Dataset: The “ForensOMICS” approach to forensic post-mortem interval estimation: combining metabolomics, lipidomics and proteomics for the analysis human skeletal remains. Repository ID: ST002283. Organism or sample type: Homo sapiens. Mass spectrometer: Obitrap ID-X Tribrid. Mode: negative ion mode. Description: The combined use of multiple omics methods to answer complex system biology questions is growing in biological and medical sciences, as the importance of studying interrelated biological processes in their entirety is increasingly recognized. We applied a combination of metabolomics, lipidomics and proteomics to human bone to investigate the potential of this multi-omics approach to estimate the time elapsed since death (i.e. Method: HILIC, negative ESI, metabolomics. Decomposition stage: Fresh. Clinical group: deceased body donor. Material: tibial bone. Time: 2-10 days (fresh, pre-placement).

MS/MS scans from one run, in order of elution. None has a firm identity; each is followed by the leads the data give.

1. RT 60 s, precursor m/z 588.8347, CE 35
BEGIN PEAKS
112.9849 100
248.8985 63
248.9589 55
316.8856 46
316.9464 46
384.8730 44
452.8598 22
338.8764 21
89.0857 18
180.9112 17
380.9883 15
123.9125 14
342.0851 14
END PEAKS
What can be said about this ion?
Reads as inorganic or metal-containing ion. Confidence 0.80. The spectrum may be mixed.

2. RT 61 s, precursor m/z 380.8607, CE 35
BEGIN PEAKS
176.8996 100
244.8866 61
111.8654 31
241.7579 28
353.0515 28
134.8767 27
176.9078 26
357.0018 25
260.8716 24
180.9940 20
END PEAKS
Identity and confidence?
Reads as inorganic or metal-containing ion. Confidence 0.65. The spectrum may be mixed.

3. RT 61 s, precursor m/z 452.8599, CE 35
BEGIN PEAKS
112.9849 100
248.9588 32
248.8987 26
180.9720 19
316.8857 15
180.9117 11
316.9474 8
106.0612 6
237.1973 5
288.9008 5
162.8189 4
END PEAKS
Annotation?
Reads as inorganic or metal-containing ion. Confidence 0.80. The spectrum may be mixed.

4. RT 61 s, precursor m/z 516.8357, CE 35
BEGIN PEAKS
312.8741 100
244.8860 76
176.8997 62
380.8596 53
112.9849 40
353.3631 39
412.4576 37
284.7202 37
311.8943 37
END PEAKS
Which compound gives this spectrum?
Reads as inorganic or metal-containing ion. Confidence 0.80. The spectrum may be mixed.

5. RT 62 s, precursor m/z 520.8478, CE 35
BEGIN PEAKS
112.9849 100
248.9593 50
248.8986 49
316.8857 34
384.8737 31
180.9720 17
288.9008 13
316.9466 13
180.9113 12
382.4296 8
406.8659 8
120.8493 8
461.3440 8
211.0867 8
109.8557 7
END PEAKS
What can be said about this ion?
Reads as inorganic or metal-containing ion. Confidence 0.80. The spectrum may be mixed.

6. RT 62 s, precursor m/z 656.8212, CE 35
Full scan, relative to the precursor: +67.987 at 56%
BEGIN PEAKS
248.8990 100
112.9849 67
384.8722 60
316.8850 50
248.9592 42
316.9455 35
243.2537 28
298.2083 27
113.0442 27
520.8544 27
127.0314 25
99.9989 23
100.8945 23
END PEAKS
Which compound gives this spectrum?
Reads as inorganic or metal-containing ion. Confidence 0.80.

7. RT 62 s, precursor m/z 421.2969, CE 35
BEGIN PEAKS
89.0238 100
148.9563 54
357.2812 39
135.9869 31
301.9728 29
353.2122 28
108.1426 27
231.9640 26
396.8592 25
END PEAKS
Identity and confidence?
Neutral losses: CH2O2 + H2O to 357.2812. The spectrum may be mixed.

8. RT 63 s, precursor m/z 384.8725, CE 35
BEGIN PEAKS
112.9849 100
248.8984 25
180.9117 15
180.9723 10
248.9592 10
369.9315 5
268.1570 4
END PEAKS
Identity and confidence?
Reads as inorganic or metal-containing ion. Confidence 0.80. The spectrum may be mixed.

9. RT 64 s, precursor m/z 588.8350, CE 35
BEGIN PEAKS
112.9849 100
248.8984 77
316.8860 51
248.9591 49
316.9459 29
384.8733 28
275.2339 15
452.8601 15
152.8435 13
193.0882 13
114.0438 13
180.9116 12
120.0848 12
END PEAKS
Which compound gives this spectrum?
Reads as inorganic or metal-containing ion. Confidence 0.80. The spectrum may be mixed.

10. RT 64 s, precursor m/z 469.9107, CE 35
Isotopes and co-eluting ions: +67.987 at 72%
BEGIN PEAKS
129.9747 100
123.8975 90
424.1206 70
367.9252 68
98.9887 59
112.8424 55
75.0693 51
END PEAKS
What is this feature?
Reads as inorganic or metal-containing ion. Confidence 0.65.

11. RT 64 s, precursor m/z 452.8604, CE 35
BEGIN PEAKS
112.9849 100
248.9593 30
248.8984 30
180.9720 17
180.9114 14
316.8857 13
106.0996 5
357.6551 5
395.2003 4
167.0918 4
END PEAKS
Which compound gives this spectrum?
Reads as inorganic or metal-containing ion. Confidence 0.80. The spectrum may be mixed.

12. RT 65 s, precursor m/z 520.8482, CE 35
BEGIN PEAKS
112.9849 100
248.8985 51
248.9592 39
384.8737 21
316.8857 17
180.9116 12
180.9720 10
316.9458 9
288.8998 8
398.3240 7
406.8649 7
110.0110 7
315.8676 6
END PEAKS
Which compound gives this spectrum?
Reads as inorganic or metal-containing ion. Confidence 0.80. The spectrum may be mixed.

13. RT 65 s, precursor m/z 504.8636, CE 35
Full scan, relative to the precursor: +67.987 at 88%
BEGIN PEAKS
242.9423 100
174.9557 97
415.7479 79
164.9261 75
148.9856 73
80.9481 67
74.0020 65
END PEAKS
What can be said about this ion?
Reads as inorganic or metal-containing ion. Confidence 0.65.

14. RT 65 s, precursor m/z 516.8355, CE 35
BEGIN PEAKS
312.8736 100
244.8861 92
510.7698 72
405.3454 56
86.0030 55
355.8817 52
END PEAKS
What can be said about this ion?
Reads as inorganic or metal-containing ion. Confidence 0.65. The spectrum may be mixed.

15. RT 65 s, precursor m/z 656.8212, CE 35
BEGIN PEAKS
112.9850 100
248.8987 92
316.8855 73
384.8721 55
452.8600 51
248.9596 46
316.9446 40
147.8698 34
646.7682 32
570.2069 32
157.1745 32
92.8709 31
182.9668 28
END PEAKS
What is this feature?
Reads as inorganic or metal-containing ion. Confidence 0.80. The spectrum may be mixed.
